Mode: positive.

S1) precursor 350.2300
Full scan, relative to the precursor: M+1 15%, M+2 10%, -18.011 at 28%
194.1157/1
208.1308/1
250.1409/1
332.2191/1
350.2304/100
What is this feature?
Best ion formula, uncertain: C18H33NNaO4+. A better scan would help confirm this. Confidence 0.70. Observed at 1.2 min.

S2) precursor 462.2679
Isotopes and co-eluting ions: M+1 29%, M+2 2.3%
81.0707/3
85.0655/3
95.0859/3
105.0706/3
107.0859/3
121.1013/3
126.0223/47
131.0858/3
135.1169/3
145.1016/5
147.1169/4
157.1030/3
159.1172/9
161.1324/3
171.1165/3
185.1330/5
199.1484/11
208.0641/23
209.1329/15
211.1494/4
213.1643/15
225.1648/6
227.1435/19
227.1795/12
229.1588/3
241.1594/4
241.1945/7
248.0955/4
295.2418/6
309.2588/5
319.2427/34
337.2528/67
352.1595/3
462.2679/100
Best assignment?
Main product ions: 337.2528 C24H33O+, 319.2427 C24H31+, 208.0641 C7H14NO4S+, 126.0223 C2H8NO3S+. Best ion formula, uncertain: C26H40NO4S+. Confidence 0.64. Observed at 1.3 min.

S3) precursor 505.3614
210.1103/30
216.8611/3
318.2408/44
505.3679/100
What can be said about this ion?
Tentative formulas, best first: C24H49N4O7+ 0.35; C27H50N2NaO5+ 0.16. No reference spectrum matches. The spectrum may be mixed. Observed at 1.3 min.

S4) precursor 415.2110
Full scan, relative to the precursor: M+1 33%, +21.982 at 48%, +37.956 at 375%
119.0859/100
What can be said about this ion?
Best ion formula, uncertain: C24H31O6+. Confidence 0.52. Observed at 1.3 min.
Ranked candidates for C24H32O7 [M+H-H2O]+: 0.30 Schizandrin, COc1cc2c(c(OC)c1OC)-c1c(cc(OC)c(OC)c1OC)CC(C)(O)C(C)C2 | 0.70 something else

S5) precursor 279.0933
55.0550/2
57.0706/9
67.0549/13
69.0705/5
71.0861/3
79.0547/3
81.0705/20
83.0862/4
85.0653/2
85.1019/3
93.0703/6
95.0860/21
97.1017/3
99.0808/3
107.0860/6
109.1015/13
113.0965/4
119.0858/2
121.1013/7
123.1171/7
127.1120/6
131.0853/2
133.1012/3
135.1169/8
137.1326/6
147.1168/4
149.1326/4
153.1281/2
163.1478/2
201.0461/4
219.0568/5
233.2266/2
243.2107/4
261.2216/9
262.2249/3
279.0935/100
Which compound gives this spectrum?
Composition C18H16OP+; not identified further. The spectrum may be mixed. Observed at 1.4 min.

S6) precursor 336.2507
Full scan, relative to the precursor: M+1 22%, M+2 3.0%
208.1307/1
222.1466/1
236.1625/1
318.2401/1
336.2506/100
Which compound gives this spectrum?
Neutral losses: H2O to 318.2401. Peaks explained: 318.2401 C18H33NNaO2+, 222.1466 C11H21NNaO2+, 208.1307 C10H19NNaO2+. Best ion formula, uncertain: C18H35NNaO3+. Confidence 0.59. Observed at 1.4 min.

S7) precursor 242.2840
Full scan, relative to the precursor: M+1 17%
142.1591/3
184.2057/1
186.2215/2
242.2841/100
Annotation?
Neutral losses: C4H8 to 186.2215. Main product ions: 186.2215 C12H28N+, 184.2057 C12H26N+, 142.1591 C9H20N+. [M]+ of C16H36N; probably Tetrabutylammonium, CCCC[N+](CCCC)(CCCC)CCCC or a near isomer. Likely class: Organonitrogen compounds. Confidence 0.88. Observed at 1.4 min.
Ranked candidates for C16H36N [M]+: 0.48 Tetrabutylammonium, CCCC[N+](CCCC)(CCCC)CCCC | 0.52 something else

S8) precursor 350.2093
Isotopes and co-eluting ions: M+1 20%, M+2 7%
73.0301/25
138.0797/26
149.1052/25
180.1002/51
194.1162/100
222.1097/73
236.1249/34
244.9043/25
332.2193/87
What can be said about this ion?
Best ion formula, uncertain: C18H33KNO3+. This ion alone may not settle the call. Observed at 1.4 min.

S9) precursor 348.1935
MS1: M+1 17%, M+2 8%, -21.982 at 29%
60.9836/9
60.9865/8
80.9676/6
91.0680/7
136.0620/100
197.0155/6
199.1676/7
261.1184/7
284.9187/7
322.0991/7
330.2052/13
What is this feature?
Composition C18H31KNO3+; not identified further. This ion alone may not settle the call. Observed at 1.4 min.

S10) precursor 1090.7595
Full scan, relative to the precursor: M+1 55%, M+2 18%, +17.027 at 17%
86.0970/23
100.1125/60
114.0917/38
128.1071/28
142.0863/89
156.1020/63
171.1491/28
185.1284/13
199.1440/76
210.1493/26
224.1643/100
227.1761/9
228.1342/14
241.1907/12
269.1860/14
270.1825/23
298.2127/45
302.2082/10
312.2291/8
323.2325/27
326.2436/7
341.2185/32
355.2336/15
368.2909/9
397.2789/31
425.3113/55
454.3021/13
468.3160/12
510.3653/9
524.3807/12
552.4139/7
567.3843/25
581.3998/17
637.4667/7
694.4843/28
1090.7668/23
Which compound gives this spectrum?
Assigned ions: 199.1440 C10H19N2O2+, 142.0863 C7H12NO2+. Ion C55H100N11O11+, likely [M+H]+ of C55H99N11O11; structure open. Confidence 0.78. Observed at 1.5 min.
Ranked candidates for C55H99N11O11 [M+H]+: 0.17 CCC1NC(=O)CN(C)C(=O)C(C(C)C)N(C)C(=O)C(CC(C)C)N(C)C(=O)C(CC(C)C)N(C)C(=O)C(C)NC(=O)C(C)NC(=O)C(CC(C)C)N(C)C(=O)C(C(C)C)NC(=O)C(CC(C)C)N(C)C(=O)CN(C)C1=O | 0.83 something else

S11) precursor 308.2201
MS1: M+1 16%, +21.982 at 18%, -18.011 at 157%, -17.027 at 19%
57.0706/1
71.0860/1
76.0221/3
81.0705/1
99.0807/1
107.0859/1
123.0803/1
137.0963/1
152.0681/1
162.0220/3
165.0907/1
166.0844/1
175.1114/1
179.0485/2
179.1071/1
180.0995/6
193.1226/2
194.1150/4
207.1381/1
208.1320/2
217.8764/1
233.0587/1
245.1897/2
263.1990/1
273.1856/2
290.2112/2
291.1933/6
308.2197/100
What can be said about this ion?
Neutral losses: NH3 to 291.1933, H2O to 290.2112, CH3NO to 263.1990. Best ion formula, uncertain: C16H31NNaO3+. This ion alone may not settle the call. Confidence 0.81. Observed at 1.5 min.

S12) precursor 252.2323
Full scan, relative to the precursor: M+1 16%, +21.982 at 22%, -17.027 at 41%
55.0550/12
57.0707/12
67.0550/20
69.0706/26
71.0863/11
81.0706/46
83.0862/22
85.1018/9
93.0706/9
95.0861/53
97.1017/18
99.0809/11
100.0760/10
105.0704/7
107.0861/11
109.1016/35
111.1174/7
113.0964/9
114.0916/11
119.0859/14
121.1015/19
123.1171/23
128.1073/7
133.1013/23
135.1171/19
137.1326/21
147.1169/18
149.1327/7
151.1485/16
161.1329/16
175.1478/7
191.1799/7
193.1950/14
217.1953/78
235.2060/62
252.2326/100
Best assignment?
Neutral losses: NH3 to 235.2060, H2O + NH3 to 217.1953. Fragment formulas: 235.2060 C16H27O+, 217.1953 C16H25+. Ion C16H30NO+, likely [M+H]+ of C16H29NO; structure open. Confidence 0.81. Observed at 1.5 min.

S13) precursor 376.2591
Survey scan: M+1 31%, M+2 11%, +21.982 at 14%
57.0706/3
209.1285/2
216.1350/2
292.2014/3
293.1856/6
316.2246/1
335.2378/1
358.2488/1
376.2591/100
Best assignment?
Neutral losses: H2O to 358.2488. Low-mass fragments fit 57.0706 C4H9+. Formula: undetermined. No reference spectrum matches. Observed at 1.6 min.

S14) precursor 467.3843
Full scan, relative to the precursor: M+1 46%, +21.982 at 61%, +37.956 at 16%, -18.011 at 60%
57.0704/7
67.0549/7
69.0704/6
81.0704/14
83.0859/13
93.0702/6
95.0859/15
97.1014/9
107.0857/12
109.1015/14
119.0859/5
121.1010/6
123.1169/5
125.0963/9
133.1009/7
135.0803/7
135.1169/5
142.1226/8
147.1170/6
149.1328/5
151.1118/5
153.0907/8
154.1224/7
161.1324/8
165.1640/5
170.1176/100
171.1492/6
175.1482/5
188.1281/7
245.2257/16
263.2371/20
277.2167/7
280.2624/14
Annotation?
Tentative formulas, best first: C27H51N2O4+ 0.65. If right, neutral C27H50N2O4, [M+H]+. If C27H51N2O4+: main product ions: 263.2371 C18H31O+, 170.1176 C9H16NO2+, 95.0859 C7H11+. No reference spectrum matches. Observed at 1.6 min.

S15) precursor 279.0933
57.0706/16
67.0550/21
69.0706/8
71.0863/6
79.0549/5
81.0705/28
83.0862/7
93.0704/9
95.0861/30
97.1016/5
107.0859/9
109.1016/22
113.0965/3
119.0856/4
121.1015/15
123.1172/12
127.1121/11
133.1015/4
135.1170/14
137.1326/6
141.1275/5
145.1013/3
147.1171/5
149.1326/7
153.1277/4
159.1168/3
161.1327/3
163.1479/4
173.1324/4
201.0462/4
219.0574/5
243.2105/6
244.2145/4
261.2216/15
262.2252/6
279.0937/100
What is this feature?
Composition C18H16OP+; not identified further. The spectrum may be mixed. Observed at 1.6 min.

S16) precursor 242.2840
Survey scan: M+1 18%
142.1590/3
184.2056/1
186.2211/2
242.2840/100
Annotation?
Neutral losses: C4H8 to 186.2211. Composition C16H36N+; not identified further. A better scan would help confirm this. Observed at 1.6 min.

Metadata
Sample origin: Mus musculus
Instrument: Thermo Q Exactive HF-X Orbitrap
Genotype: wild type
Material: liver
Method: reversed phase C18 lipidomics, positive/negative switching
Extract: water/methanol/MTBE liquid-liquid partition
Strain: C57BL/6J
This injection: chromatography: Reversed phase; Acquity BEH C18 (100 x 2.1mm, 1.7um)
Study: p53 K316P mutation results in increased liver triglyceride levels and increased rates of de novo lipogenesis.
